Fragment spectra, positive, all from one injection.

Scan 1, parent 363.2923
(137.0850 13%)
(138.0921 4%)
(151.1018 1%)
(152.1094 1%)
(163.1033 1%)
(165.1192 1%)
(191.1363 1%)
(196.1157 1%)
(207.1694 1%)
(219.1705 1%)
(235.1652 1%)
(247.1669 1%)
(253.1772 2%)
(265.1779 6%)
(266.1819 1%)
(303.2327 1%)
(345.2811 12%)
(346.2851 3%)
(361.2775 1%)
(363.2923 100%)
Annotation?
Precursor loses H2O to 345.2811. By mass alone: 138.0921 C8H12NO+. No confident formula. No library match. tR 258 s.

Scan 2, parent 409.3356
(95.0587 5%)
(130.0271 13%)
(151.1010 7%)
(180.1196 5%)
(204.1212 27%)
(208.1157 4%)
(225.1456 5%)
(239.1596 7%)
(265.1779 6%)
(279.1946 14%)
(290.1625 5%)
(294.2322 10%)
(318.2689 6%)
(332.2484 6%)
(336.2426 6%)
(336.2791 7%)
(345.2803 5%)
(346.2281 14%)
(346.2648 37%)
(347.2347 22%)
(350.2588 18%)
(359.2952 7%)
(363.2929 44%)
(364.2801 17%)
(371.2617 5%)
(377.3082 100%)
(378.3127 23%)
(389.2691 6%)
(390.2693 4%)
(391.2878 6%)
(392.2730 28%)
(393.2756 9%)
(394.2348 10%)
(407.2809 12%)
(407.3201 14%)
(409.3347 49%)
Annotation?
Precursor loses CH4O to 377.3082, C2H6O to 363.2929. No confident formula. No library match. tR 267 s.

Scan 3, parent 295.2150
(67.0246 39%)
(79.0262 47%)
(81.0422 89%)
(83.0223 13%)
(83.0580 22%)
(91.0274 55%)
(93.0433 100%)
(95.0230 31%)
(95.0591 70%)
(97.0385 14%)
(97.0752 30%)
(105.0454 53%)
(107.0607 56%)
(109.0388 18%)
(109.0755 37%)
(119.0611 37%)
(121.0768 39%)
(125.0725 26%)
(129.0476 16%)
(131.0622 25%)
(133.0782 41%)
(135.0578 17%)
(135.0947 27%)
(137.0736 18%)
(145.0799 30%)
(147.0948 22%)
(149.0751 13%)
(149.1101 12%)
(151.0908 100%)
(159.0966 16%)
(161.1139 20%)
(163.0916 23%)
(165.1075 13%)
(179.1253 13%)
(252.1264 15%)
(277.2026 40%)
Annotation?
Precursor loses H2O to 277.2026. By mass alone: 109.0755 C6H9N2+, 107.0607 C6H7N2+, 97.0752 C5H9N2+. No confident formula. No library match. tR 270 s.

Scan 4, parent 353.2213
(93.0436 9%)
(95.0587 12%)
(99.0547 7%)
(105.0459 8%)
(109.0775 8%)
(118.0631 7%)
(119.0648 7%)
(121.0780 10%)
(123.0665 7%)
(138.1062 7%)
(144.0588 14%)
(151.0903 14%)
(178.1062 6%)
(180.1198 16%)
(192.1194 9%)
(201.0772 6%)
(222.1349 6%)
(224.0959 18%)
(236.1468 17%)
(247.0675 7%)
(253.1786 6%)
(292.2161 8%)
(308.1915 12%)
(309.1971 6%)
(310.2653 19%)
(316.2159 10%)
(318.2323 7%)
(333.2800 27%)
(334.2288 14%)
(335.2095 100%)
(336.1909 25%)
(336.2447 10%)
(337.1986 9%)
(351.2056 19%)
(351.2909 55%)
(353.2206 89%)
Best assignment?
Precursor loses H2O to 335.2095. By mass alone: 99.0547 C4H7N2O+. No confident formula. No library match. tR 259 s.

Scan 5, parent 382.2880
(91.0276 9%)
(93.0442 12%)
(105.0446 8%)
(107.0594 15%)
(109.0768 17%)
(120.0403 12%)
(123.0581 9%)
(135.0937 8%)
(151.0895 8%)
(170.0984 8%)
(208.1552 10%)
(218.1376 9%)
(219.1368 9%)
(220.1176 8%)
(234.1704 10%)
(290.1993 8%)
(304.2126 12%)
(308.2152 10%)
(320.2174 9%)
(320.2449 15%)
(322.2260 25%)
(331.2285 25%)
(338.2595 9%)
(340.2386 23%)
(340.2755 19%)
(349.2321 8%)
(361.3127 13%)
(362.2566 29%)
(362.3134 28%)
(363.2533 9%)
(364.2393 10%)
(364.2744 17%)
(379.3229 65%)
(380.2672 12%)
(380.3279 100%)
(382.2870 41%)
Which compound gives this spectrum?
Precursor loses C2H2O to 340.2755. By mass alone: 109.0768 C6H9N2+, 105.0446 C6H5N2+, 93.0442 C5H5N2+. No confident formula. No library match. tR 269 s.

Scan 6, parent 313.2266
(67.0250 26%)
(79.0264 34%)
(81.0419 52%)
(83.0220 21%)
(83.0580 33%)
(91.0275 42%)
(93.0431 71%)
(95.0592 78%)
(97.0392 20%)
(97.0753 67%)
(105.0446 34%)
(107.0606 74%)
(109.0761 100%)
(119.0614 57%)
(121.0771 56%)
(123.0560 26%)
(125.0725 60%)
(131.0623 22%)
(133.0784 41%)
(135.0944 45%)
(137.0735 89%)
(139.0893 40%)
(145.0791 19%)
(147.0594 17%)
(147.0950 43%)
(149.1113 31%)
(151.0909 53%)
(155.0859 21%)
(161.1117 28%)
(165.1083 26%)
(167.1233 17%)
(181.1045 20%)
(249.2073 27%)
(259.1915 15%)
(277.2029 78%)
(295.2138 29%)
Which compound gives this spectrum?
By mass alone: 155.0859 C12H11+, 109.0761 C6H9N2+, 107.0606 C6H7N2+, 105.0446 C6H5N2+, 97.0753 C5H9N2+, 97.0392 C4H5N2O+. No confident formula. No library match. tR 257 s.

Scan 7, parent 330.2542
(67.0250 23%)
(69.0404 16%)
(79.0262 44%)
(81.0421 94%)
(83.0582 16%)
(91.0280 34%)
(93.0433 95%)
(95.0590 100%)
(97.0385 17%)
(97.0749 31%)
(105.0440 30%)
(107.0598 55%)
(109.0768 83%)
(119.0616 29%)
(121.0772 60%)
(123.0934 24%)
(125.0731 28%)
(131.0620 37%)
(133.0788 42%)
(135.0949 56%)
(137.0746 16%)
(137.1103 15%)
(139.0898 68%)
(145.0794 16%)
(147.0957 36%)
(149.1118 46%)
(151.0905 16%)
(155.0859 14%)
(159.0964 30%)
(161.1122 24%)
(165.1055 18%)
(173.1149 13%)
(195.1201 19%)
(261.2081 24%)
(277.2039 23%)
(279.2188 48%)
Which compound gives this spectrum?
By mass alone: 155.0859 C12H11+, 109.0768 C6H9N2+, 107.0598 C6H7N2+, 105.0440 C6H5N2+. No confident formula. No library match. tR 277 s.

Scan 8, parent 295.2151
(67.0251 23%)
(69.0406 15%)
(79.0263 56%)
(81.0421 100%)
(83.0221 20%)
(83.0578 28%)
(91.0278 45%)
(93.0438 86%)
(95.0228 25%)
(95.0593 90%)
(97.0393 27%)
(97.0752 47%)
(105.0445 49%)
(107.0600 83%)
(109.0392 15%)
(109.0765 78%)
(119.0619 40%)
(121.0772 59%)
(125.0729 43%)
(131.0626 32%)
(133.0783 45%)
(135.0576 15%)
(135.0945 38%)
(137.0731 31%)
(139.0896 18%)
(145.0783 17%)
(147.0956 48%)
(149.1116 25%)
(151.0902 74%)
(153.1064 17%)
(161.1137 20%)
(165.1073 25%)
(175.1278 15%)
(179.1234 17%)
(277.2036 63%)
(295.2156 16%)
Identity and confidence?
Precursor loses H2O to 277.2036. By mass alone: 109.0765 C6H9N2+, 107.0600 C6H7N2+, 105.0445 C6H5N2+, 97.0752 C5H9N2+. No confident formula. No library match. tR 275 s.

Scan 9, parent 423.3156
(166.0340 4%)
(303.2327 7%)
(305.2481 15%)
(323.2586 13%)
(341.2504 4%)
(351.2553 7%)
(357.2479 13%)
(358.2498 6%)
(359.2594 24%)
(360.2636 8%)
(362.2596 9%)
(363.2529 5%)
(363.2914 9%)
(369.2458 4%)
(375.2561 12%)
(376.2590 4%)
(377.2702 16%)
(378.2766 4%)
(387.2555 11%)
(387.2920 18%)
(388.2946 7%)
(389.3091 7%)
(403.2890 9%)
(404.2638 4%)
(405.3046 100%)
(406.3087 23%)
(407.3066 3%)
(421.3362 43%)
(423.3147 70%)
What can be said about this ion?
Precursor loses H2O to 405.3046, 2 H2O to 387.2920. No confident formula. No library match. tR 262 s.

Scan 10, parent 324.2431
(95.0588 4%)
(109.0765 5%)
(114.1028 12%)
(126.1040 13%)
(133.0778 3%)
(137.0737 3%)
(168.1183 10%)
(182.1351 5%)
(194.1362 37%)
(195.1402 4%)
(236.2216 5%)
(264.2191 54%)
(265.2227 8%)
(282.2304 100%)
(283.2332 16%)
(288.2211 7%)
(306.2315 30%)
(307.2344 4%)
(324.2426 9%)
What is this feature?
Precursor loses H2O to 306.2315. By mass alone: 109.0765 C6H9N2+. No confident formula. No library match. tR 277 s.

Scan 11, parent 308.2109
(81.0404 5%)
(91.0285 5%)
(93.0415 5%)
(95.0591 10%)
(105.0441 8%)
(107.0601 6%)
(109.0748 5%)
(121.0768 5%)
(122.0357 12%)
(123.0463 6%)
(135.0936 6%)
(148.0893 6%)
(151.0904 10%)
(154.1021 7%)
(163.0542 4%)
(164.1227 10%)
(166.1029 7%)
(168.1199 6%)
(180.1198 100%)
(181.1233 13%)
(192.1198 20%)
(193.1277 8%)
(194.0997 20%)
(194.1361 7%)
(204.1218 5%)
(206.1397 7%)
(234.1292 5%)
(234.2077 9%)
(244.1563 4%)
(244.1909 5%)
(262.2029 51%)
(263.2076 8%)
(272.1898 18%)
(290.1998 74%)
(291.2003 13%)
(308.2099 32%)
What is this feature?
Precursor loses H2O to 290.1998, 2 H2O to 272.1898. By mass alone: 107.0601 C6H7N2+, 105.0441 C6H5N2+, 91.0285 C5H3N2+. No confident formula. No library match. tR 255 s.

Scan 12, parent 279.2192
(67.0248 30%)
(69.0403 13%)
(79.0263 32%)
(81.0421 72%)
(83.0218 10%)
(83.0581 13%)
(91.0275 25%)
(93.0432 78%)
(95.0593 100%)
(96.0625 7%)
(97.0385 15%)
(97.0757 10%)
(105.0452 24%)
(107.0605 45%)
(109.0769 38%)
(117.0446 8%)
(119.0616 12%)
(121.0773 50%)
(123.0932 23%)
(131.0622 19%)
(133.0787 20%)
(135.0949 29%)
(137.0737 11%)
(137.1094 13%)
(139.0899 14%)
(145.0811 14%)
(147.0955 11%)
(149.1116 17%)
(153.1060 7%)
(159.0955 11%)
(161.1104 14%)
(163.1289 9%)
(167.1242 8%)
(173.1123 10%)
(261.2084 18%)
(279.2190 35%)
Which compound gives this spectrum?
Precursor loses H2O to 261.2084. By mass alone: 109.0769 C6H9N2+, 107.0605 C6H7N2+, 105.0452 C6H5N2+, 97.0757 C5H9N2+. No confident formula. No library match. tR 277 s.

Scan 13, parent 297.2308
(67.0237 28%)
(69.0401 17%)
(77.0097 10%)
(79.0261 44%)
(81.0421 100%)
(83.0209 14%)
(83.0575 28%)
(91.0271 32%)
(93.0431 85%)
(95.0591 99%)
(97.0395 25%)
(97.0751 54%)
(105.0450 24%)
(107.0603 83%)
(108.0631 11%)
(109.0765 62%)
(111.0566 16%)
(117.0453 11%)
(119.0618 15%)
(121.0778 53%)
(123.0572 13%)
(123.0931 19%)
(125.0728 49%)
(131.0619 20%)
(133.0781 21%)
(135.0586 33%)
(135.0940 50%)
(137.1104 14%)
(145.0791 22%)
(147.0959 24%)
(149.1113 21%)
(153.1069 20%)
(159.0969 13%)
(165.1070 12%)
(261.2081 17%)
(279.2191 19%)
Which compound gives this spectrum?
Precursor loses H2O to 279.2191, 2 H2O to 261.2081. By mass alone: 109.0765 C6H9N2+, 107.0603 C6H7N2+, 105.0450 C6H5N2+, 97.0751 C5H9N2+, 97.0395 C4H5N2O+. No confident formula. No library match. tR 273 s.

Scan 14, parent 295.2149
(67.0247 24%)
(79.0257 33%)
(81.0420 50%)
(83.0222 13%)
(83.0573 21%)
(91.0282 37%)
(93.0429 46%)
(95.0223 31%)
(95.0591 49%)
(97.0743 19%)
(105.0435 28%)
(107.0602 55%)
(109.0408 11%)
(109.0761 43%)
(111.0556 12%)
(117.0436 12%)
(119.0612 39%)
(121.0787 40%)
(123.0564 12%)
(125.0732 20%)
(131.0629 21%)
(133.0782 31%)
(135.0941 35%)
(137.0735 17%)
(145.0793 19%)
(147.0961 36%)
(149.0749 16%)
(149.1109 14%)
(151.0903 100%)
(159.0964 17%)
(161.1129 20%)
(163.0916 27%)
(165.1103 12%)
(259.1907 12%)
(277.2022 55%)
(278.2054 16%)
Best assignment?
By mass alone: 111.0556 C5H7N2O+, 109.0761 C6H9N2+, 107.0602 C6H7N2+, 91.0282 C5H3N2+. No confident formula. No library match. tR 268 s.

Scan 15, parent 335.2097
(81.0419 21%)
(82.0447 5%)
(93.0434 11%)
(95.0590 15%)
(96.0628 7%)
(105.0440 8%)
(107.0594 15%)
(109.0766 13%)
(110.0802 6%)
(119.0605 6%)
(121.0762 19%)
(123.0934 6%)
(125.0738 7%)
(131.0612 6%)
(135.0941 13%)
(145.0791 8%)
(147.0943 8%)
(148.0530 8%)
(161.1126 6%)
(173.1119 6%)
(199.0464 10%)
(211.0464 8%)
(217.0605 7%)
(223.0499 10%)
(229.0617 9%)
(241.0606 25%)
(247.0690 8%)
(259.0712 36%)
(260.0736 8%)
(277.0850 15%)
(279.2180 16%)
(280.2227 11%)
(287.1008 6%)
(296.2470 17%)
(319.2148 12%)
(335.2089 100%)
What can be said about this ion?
By mass alone: 121.0762 C7H9N2+, 119.0605 C7H7N2+, 109.0766 C6H9N2+, 105.0440 C6H5N2+. No confident formula. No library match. tR 276 s.

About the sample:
Study organism: Several mushrooms species
Mass spectrometer: impact HD
Extract: methanol
Material: mushroom fruiting body tissue
Setting: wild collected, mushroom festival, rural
Study: Mount Pisgah Mushrooms 2019 Samples
Repository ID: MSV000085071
